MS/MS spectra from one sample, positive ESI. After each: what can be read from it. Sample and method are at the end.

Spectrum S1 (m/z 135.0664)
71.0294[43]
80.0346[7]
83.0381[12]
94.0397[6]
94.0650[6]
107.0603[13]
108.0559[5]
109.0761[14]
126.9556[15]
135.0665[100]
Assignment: Best ion formula, uncertain: C6H7N4+. Eluted at 6.3 min.

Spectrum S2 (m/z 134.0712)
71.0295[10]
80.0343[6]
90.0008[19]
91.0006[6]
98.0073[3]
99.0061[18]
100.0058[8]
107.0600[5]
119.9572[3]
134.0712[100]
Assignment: The ion is C7H8N3+. A better scan would help confirm this. Eluted at 6.3 min.

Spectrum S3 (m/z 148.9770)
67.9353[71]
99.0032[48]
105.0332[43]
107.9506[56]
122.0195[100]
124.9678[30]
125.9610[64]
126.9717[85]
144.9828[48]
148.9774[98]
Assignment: Likely inorganic or metal-containing ion. Eluted at 6.3 min.

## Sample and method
Source: Homo sapiens
Instrument: Q Exactive
Extract: 80% ethanol
Dose: dilution factor 625
Method: Kinetex 1.7 um C18
Material: serum (NIST SRM 1950)
Dataset: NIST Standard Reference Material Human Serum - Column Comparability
Keywords: GNPS, NIST, Serum, Chromatography
